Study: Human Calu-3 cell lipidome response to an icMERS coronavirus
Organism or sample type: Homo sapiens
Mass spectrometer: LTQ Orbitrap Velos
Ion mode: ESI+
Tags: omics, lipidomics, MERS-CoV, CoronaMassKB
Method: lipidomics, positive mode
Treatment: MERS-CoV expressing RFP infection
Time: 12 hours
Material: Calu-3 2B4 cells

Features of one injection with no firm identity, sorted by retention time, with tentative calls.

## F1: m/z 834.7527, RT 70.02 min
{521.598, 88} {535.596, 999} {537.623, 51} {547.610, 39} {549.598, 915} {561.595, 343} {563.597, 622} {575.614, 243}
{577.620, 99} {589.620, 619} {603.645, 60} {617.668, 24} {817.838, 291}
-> Ion formula probably C52H100NO6+. A better scan would help confirm this.

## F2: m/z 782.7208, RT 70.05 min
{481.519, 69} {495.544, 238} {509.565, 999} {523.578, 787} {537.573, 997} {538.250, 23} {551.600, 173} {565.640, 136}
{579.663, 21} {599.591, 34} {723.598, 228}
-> Ion formula probably C48H96NO6+. A better scan would help confirm this.

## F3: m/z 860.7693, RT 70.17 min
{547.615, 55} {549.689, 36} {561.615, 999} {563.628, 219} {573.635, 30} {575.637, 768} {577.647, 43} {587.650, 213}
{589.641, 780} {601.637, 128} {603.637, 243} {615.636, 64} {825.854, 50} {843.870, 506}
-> Composition C54H102NO6+; not identified further. A better scan would help confirm this.

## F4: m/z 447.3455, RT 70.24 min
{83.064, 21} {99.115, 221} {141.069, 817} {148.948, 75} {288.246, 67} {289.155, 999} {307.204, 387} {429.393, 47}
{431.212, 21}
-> Ion formula probably C28H47O4+. A better scan would help confirm this. Some main peaks are unassigned, so the spectrum may be mixed.

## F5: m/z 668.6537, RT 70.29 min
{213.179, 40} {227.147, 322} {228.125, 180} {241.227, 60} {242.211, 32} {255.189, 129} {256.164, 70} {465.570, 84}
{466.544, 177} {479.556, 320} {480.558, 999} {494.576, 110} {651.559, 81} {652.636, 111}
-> Ion formula probably C42H86NO4+. Some main peaks are unassigned, so the spectrum may be mixed.

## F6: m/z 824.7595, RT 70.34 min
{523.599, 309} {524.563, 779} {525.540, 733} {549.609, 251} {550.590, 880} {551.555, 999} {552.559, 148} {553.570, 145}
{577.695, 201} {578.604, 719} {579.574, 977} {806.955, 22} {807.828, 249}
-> Ion formula probably C51H100NO6+. What was isolated is the M+2 isotope of that ion.

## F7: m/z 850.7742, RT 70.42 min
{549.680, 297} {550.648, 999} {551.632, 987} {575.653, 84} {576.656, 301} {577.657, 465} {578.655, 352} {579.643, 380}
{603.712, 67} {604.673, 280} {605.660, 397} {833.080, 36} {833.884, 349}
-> Ion formula probably C53H102NO6+. What was isolated is the M+2 isotope of that ion.

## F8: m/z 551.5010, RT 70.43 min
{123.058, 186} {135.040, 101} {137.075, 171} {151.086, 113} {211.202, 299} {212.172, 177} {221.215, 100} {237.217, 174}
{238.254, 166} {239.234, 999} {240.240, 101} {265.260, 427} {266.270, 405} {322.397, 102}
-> Ion formula probably C35H67O4+. A better scan would help confirm this.

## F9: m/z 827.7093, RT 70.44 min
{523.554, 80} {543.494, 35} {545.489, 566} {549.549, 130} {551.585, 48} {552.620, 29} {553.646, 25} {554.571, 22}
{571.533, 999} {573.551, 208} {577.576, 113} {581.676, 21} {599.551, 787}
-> Composition C51H96NaO6+; not identified further. A better scan would help confirm this.

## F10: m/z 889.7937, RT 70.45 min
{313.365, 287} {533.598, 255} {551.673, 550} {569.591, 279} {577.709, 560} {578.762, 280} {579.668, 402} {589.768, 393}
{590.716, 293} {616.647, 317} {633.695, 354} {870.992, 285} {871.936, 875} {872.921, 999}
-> Ion formula probably C55H105N2O6+. This ion alone may not settle the call.

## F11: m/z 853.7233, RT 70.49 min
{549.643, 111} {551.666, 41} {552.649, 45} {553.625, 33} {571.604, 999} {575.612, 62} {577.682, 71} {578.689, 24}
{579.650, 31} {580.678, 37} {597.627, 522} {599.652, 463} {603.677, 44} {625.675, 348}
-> Composition C53H98NaO6+; not identified further. A better scan would help confirm this.

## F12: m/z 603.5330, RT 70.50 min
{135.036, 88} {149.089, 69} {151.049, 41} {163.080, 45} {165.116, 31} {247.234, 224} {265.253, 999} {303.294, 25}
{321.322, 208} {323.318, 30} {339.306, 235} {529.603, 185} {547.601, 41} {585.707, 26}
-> Ion formula probably C39H71O4+. (p = 0.80).
Annotated peaks: 265.253 C18H33O+

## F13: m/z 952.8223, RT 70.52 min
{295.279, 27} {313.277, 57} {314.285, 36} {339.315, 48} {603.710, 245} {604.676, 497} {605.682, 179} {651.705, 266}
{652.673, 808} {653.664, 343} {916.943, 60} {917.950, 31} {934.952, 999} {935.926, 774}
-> Ion formula probably C61H108NO6+. What was isolated is the M+2 isotope of that ion.

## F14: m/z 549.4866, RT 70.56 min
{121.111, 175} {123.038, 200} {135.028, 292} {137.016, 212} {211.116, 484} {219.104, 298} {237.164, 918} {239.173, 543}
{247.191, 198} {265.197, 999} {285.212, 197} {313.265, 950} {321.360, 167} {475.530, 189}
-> Ion formula probably C35H65O4+. A better scan would help confirm this.

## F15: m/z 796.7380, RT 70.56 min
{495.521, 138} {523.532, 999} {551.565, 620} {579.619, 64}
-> Composition C49H98NO6+; not identified further. A better scan would help confirm this. (p = 0.90)
